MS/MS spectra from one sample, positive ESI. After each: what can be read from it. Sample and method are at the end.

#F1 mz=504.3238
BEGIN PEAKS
319.1095 | 8 [C17H20O4P+]
375.1725 | 100 [C21H28O4P+]
431.2351 | 69 [C25H36O4P+]
487.2979 | 22 [C29H44O4P+]
END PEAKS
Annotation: Tentative composition C29H47NO4P+. Eluted at 164 s.
Chance of each structure for C29H43O4P [M+NH4]+: CC(C)(C)c1cc2c(c(C(C)(C)C)c1)OP(=O)(O)Oc1c(cc(C(C)(C)C)cc1C(C)(C)C)C2: 47% | something else: 53%

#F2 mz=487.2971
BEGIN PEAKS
319.1095 | 19 [C17H20O4P+]
375.1723 | 100 [C21H28O4P+]
431.2346 | 15 [C25H36O4P+]
END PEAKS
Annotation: [M+H]+ of C29H43O4P; best candidate, uncertain: CC(C)(C)c1cc2c(c(C(C)(C)C)c1)OP(=O)(O)Oc1c(cc(C(C)(C)C)cc1C(C)(C)C)C2. Class: Organic phosphoric acids and derivatives. Eluted at 164 s.
Chance of each structure for C29H43O4P [M+H]+: CC(C)(C)c1cc2c(c(C(C)(C)C)c1)OP(=O)(O)Oc1c(cc(C(C)(C)C)cc1C(C)(C)C)C2: 54% | CC(C)(C)c1ccc2c(C(C)(C)C)c1Cc1c(C(C)(C)C)ccc(c1C(C)(C)C)OP(=O)(O)O2: 4% | COP1(=O)Oc2c(cc(C(C)(C)C)cc2C(C)(C)C)-c2cc(C(C)(C)C)cc(C(C)(C)C)c2O1: 4% | CC(C)(C)c1cc2c(c(C(C)(C)C)c1)Cc1c(cc(C(C)(C)C)cc1C(C)(C)C)OP(=O)(O)O2: 4% | something else: 34%

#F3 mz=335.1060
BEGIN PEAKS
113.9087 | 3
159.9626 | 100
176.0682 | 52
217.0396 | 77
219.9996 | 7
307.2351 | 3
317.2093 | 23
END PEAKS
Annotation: Tentative composition C16H19N2O4S+. Some main peaks are unassigned, so the spectrum may be mixed. Eluted at 165 s.

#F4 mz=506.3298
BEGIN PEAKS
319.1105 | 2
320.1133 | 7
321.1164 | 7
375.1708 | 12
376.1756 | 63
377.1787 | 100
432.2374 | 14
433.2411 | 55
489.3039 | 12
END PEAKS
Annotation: Tentative composition C29H47NO4P+. The selected precursor is its M+2 isotope peak. Eluted at 169 s.

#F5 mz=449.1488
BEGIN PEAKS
260.9926 | 11 [C5H11O8P2+]
337.0238 | 71 [C11H15O8P2+]
393.0866 | 100 [C15H23O8P2+]
449.1493 | 12 [precursor]
END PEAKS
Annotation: [M+H]+ of C19H30O8P2; best candidate, uncertain: CC(C)(C)c1ccc(OP2(=O)OCC3(COP(=O)(O)OC3)CO2)c(C(C)(C)C)c1. Eluted at 170 s.
Chance of each structure for C19H30O8P2 [M+H]+: CC(C)(C)c1ccc(OP2(=O)OCC3(COP(=O)(O)OC3)CO2)c(C(C)(C)C)c1: 51% | something else: 49%

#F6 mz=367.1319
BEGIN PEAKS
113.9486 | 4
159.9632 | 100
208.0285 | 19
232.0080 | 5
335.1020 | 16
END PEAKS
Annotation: Composition C17H23N2O5S+; not identified further. This scan alone may not settle the call. Some main peaks are unassigned, so the spectrum may be mixed. Eluted at 172 s.

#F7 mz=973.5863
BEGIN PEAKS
263.0609 | 5 [C10H17O4P2+]
319.0328 | 8
375.1237 | 53 [C23H19O5+]
375.8215 | 2
431.2155 | 43
487.2840 | 100
END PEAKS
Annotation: Tentative composition C58H87O8P2+. This scan alone may not settle the call. Eluted at 173 s.
Chance of each structure for C29H43O4P [2M+H]+: CC(C)(C)c1cc2c(c(C(C)(C)C)c1)OP(=O)(O)Oc1c(cc(C(C)(C)C)cc1C(C)(C)C)C2: 30% | something else: 70%

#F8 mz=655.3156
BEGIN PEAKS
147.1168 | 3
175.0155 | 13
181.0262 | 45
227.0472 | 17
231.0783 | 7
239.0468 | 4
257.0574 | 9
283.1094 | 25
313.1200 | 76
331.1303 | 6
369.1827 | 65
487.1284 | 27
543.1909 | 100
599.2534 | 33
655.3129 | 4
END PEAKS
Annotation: Candidate ion formulas, none certain: C40H44N2NaO5+ (100% of fragment height). Precursor loses C4H8 to 599.2534. Eluted at 175 s.

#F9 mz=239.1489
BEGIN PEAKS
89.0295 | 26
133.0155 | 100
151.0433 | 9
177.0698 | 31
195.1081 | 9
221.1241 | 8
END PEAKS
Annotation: Composition C10H23O6+; not identified further. This scan alone may not settle the call. Some main peaks are unassigned, so the spectrum may be mixed. Eluted at 178 s.

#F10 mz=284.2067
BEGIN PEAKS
90.0628 | 5
133.0859 | 74 [C6H13O3+]
134.0891 | 19
136.0618 | 70
148.0616 | 3
151.0966 | 7 [C6H15O4+]
152.0567 | 3
176.0557 | 2
177.1120 | 14
178.1160 | 5
195.1232 | 7 [C8H19O5+]
239.1490 | 100 [C10H23O6+]
266.0886 | 41
END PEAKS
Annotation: Tentative composition C12H30NO6+. Eluted at 179 s.

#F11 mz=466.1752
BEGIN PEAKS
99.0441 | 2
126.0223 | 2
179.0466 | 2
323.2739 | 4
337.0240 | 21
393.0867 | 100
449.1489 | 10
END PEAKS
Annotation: Precursor loses NH3 to 449.1489. Eluted at 179 s.

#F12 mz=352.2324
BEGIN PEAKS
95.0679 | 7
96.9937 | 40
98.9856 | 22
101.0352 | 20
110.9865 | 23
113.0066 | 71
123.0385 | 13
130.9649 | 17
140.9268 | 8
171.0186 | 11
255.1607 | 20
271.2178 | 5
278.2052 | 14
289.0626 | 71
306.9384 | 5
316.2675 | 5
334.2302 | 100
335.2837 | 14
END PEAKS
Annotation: Composition C16H34NO7+; not identified further. This scan alone may not settle the call. Some main peaks are unassigned, so the spectrum may be mixed. Eluted at 186 s.

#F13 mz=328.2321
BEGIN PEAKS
90.0630 | 2
98.9840 | 7
117.0545 | 3
131.0699 | 3
133.0860 | 100 [C6H13O3+]
134.0898 | 5
151.0965 | 3
177.1121 | 20 [C8H17O4+]
195.1233 | 6 [C8H19O5+]
233.0363 | 3
239.1486 | 5 [C10H23O6+]
283.1754 | 15 [C12H27O7+]
END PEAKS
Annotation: Likely formula C14H30O7 ([M+NH4]+, ion C14H34NO7+). Class: Organooxygen compounds. Eluted at 188 s.
Chance of each structure for C14H30O7 [M+NH4]+: CCOCCOCCOCCOCCOCCOCCO: 47% | something else: 53%

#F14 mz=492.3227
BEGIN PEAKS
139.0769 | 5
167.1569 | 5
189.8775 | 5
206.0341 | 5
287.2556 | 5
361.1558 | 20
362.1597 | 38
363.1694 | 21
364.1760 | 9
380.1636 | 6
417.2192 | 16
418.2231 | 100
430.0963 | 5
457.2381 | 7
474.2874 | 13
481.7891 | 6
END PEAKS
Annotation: Tentative composition C28H47NO4P+. This ion alone may not settle the call. Eluted at 189 s.

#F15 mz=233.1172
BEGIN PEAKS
121.0284 | 3
149.0599 | 78 [C9H9O2+]
205.1225 | 100 [C13H17O2+]
233.1176 | 41 [precursor]
END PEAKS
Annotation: [M+H-H2O]+ of C14H18O4; a weak lead is 5-(4-ethoxyphenyl)-3-methyl-5-oxopentanoic acid, CCOc1ccc(C(=O)CC(C)CC(=O)O)cc1 or something close to it. Class: Organooxygen compounds. Eluted at 192 s.
Chance of each structure for C14H18O4 [M+H-H2O]+: 5-(4-ethoxyphenyl)-3-methyl-5-oxopentanoic acid, CCOc1ccc(C(=O)CC(C)CC(=O)O)cc1: 29% | something else: 71%

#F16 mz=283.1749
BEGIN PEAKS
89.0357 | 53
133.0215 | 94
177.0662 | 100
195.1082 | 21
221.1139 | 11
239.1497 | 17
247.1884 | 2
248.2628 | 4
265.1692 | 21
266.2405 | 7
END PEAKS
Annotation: Composition C12H27O7+; not identified further. This scan alone may not settle the call. Some main peaks are unassigned, so the spectrum may be mixed. Eluted at 193 s.

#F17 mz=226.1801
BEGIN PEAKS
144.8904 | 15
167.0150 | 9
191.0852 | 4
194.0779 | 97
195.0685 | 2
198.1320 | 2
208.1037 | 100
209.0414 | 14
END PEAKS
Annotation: Tentative composition C13H24NO2+. This scan alone may not settle the call. Some main peaks are unassigned, so the spectrum may be mixed. Eluted at 195 s.

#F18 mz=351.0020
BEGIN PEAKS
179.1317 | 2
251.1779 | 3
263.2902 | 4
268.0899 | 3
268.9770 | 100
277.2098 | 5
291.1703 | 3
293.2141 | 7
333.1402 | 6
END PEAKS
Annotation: Reads as salt cluster ion (C8H12O8Na5+). This scan alone may not settle the call. Eluted at 199 s.

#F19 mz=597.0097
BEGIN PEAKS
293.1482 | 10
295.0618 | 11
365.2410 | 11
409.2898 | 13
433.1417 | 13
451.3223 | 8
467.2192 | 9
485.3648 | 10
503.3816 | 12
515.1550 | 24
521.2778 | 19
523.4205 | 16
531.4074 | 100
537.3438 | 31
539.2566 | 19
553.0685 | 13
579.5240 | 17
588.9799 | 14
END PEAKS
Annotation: Reads as salt cluster ion (C14H21O14Na8+). This scan alone may not settle the call. Eluted at 200 s.

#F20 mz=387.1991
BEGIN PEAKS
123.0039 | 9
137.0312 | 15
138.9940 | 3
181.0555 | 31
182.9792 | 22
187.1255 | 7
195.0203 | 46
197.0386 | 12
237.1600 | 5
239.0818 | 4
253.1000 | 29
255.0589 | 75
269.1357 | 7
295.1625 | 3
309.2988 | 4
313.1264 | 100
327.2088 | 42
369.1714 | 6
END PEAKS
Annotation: Tentative composition C17H32NaO8+. This scan alone may not settle the call. Some main peaks are unassigned, so the spectrum may be mixed. Eluted at 202 s.

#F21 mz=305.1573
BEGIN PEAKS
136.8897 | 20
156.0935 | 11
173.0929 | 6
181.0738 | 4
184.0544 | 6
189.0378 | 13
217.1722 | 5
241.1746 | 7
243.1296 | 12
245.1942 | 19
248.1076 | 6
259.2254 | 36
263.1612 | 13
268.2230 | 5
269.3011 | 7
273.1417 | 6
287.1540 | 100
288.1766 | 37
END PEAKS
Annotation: Composition C12H26NaO7+; not identified further. This ion alone may not settle the call. Some main peaks are unassigned, so the spectrum may be mixed. Eluted at 204 s.

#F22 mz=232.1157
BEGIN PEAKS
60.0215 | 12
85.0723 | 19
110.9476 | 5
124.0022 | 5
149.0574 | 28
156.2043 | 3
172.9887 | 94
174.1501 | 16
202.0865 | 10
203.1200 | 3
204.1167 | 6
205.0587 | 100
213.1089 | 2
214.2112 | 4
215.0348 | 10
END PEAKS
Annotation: Composition C8H19NNaO5+; not identified further. This ion alone may not settle the call. Some main peaks are unassigned, so the spectrum may be mixed. Eluted at 205 s.

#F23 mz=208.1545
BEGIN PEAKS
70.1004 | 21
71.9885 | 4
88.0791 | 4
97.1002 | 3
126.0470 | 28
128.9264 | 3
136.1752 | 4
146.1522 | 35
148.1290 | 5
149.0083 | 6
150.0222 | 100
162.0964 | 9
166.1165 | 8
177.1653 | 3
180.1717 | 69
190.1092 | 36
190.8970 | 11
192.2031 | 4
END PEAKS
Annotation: Tentative composition C9H22NO4+. This scan alone may not settle the call. Some main peaks are unassigned, so the spectrum may be mixed. Eluted at 208 s.

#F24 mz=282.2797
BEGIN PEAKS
95.0853 | 7 [C7H11+]
97.1010 | 13 [C7H13+]
100.0756 | 5 [C5H10NO+]
109.1012 | 7 [C8H13+]
111.0803 | 5 [C7H11O+]
111.1168 | 10 [C8H15+]
114.0913 | 11 [C6H12NO+]
121.1012 | 7 [C9H13+]
123.1169 | 5 [C9H15+]
125.0962 | 5 [C8H13O+]
128.1071 | 8 [C7H14NO+]
135.1169 | 11 [C10H15+]
142.1228 | 6 [C8H16NO+]
149.1326 | 10 [C11H17+]
163.1483 | 7
247.2423 | 35 [C18H31+]
265.2527 | 32 [C18H33O+]
282.2794 | 100 [precursor]
END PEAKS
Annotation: A weak lead: FA 18:1 amide, C18H35NO, [M+H]+. Eluted at 209 s.

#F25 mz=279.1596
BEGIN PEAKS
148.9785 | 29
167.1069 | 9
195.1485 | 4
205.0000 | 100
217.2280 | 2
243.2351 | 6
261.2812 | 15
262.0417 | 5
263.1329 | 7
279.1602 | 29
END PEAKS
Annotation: Tentative composition C16H23O4+. This scan alone may not settle the call. Some main peaks are unassigned, so the spectrum may be mixed. Eluted at 215 s.

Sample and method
Organism or sample type: Homo sapiens
Instrument: LTQ Orbitrap Velos
Preparation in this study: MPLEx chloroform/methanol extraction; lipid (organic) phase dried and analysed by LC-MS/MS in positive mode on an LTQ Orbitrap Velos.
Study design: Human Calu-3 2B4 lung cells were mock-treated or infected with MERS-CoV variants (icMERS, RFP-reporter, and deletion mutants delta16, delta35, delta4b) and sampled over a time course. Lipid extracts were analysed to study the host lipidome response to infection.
Time: 12 hours
Method: lipidomics, positive mode
Treatment: icMERS-CoV infection
Material: Calu-3 2B4 cells
Data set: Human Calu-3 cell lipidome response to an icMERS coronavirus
